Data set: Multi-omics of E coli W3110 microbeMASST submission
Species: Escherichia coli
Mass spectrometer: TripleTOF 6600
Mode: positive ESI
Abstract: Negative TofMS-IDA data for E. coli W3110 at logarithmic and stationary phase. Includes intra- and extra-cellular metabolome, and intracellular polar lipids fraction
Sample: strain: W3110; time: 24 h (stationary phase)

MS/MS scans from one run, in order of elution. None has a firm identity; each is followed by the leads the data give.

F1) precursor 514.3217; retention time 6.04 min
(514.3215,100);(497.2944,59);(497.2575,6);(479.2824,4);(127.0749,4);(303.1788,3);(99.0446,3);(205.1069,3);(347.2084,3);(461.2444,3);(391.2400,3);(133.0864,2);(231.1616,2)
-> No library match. No confident formula. Mass differences fit NH3 to 497.2944. By mass alone: 99.0446 C5H7O2+.

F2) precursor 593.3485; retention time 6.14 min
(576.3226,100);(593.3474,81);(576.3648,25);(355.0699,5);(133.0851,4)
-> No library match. Candidate ion formulas, none certain: C37H45N4O3+ 0.24. Mass differences fit NH3 to 576.3226.

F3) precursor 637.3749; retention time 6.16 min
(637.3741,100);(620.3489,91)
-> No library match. Candidate ion formulas, none certain: C39H49N4O4+ 0.26. Mass differences fit NH3 to 620.3489.

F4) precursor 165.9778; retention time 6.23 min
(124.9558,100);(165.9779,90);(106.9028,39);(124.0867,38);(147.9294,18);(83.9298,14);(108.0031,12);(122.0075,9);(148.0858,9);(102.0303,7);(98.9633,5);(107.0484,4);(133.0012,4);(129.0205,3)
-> Reads as inorganic or metal-containing ion. (p = 0.80)

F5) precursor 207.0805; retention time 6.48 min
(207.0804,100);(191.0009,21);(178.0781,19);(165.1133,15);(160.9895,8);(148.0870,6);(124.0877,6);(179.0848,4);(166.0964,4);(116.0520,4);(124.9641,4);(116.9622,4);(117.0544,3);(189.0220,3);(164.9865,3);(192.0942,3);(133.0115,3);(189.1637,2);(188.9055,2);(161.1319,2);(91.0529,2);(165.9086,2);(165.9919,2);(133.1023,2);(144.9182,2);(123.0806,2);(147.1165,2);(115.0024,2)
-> Tentative composition C15H11O+.

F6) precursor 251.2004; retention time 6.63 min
(251.2002,100) C16H27O2+ precursor;(207.0829,23);(233.1877,17);(215.1797,15) C16H23+ (2 H2O lost);(121.1008,10) C9H13+;(95.0849,10) C7H11+;(123.1162,8) C9H15+;(59.0485,8) C3H7O+;(159.1157,8);(81.0692,7) C6H9+;(135.1164,7) C10H15+;(109.1005,7) C8H13+;(133.1024,6);(117.0898,6) C6H13O2+;(98.9840,5);(175.1488,5) C13H19+ (C3H8O2 lost);(176.9282,5);(204.9428,5);(223.1689,5) C14H23O2+ (C2H4 lost);(233.1504,5);(205.1053,5);(191.1791,5) C14H23+ (C2H4O2 lost);(107.0863,5) C8H11+;(131.0846,5) C10H11+;(232.8716,5);(178.0757,4);(191.1419,4) C13H19O+ (C3H8O lost);(105.0690,4) C8H9+
-> Composition C16H27O2+; not identified further. (p = 1.00).
Candidates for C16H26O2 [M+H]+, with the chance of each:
7% CC1CCC(C)(C)C2CCC3(C)OC(=O)CC3C12
6% CC1CCCC2(C)C1CCC(C)C21CCC(=O)O1
5% CC1CC2C(C)(C)CCCC2(C)C2CC(=O)OC12
82% other

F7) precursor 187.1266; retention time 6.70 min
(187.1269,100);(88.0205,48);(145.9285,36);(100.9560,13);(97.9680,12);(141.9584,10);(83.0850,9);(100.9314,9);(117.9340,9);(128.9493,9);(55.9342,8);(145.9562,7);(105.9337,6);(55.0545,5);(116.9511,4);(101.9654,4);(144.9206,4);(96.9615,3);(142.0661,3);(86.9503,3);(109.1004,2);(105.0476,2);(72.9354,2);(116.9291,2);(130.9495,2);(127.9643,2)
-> Tentative composition C9H19N2S+. This spectrum alone may not be enough to confirm it.

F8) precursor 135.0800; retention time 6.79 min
(135.0798,100) C9H11O+ precursor;(107.0488,90) C7H7O+ (C2H4 lost);(106.9026,39);(107.0848,38) C8H11+ (CO lost);(106.9565,24);(64.9267,20);(79.0549,16) C6H7+ (C3H4O lost);(91.0539,14) C7H7+ (C2H4O lost);(93.0691,13) C7H9+ (C2H2O lost);(77.0394,12) C6H5+ (C3H6O lost);(116.9755,9);(105.9541,7);(105.0695,6) C8H9+ (CH2O lost);(95.0483,5) C6H7O+ (C3H4 lost);(72.9871,5);(78.9974,5);(60.9870,4);(93.9266,4);(107.9426,4);(116.9535,3);(115.0552,3);(84.9399,3);(72.9363,3)
-> C9H11O+; most likely C9H10O as [M+H]+. No structure assigned. (p = 0.85)

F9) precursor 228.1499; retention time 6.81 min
(175.1475,100);(109.1009,60) C8H13+;(193.1584,60);(95.0853,59) C7H11+;(211.1698,44);(228.1494,32) C14H18N3+ precursor;(133.1006,23) C10H13+ (C4H5N3 lost);(81.0696,21) C6H9+;(83.0848,20) C6H11+;(151.1477,16);(119.0855,16) C9H11+;(67.0540,15) C5H7+;(147.1172,14) C11H15+ (C3H3N3 lost);(97.1009,13) C7H13+;(55.0541,12) C4H7+;(69.0696,9) C5H9+;(123.1170,8) C9H15+;(137.0959,7);(145.9304,7);(149.1325,7);(135.1172,6) C10H15+ (C4H3N3 lost);(111.0808,6);(107.0852,5) C8H11+;(186.9561,5);(141.9583,5);(121.1013,4) C9H13+;(151.1110,4);(93.0697,4) C7H9+
-> Tentative composition C14H18N3+. (p = 0.76)

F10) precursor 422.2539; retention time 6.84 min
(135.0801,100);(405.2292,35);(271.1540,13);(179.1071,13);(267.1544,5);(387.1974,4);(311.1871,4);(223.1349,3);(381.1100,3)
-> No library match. Candidate ion formulas, none certain: C23H36NO6+ 0.76; C20H38N3NaO3P+ 0.09. Top candidate: [M+NH4]+ of C23H32O6. Assuming C23H36NO6+: assigned ions: 405.2292 C23H33O6+, 271.1540 C14H23O5+, 179.1071 C11H15O2+, 135.0801 C9H11O+. Mass differences fit NH3 to 405.2292.

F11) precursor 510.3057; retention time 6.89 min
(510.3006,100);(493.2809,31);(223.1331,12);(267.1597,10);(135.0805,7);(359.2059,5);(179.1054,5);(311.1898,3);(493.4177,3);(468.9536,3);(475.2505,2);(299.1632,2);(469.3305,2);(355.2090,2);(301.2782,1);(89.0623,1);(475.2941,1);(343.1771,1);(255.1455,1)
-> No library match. Candidate ion formulas, none certain: C27H44NO8+ 0.69. Top candidate: [M+NH4]+ of C27H40O8. Assuming C27H44NO8+: peaks explained: 493.2809 C27H41O8+, 359.2059 C18H31O7+, 355.2090 C19H31O6+, 267.1597 C15H23O4+, 223.1331 C13H19O3+, 179.1054 C11H15O2+, 135.0805 C9H11O+. Mass differences fit NH3 to 493.2809.

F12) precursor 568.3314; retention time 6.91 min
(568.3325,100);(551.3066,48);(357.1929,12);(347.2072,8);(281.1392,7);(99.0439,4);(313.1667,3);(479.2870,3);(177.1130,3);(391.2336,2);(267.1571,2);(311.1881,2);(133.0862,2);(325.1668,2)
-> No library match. Candidate ion formulas, none certain: C30H50NO7S+ 0.36. Mass differences fit NH3 to 551.3066.

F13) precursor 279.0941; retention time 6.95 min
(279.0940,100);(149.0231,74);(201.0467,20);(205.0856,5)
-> Composition C18H16OP+; not identified further.

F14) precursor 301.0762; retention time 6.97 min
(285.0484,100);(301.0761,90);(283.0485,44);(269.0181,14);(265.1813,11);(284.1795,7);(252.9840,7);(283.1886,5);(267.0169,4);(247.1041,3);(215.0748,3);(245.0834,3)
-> Composition C18H15NaOP+; not identified further. This ion alone may not settle the call.

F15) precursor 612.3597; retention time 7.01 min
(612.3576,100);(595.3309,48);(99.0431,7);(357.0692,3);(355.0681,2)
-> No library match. No confident formula. Mass differences fit NH3 to 595.3309.

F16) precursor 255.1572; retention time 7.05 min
(105.0331,100) C7H5O+;(255.1574,22) C14H23O4+ precursor;(237.0910,20);(195.1379,4) C12H19O2+ (C2H4O2 lost);(77.0381,3)
-> Tentative composition C14H23O4+. This spectrum alone may not be enough to confirm it. (p = 0.62)

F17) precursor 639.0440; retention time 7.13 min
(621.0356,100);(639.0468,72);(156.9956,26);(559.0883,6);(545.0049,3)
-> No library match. Candidate ion formulas, none certain: C17H25N2O20P2+ 0.40. Mass differences fit H2O to 621.0356.

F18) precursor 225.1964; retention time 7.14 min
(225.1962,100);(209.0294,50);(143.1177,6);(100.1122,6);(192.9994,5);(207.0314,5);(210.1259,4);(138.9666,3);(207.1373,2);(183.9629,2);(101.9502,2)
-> Tentative composition C13H25N2O+.

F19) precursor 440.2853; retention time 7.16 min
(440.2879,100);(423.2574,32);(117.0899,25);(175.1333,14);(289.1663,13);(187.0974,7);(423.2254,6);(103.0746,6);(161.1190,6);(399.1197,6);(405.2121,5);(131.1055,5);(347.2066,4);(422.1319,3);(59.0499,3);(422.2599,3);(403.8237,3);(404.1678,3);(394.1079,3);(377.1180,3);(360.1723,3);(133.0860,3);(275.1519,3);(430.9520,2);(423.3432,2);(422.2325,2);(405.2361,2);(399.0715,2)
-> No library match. Candidate ion formulas, none certain: C20H42NO9+ 0.80. Top candidate: [M+NH4]+ of C20H38O9. Assuming C20H42NO9+: fragment formulas: 423.2574 C20H39O9+, 347.2066 C17H31O7+, 187.0974 C9H15O4+, 175.1333 C9H19O3+, 133.0860 C6H13O3+, 131.1055 C7H15O2+, 117.0899 C6H13O2+, 103.0746 C5H11O2+, 59.0499 C3H7O+. Mass differences fit NH3 to 423.2574.
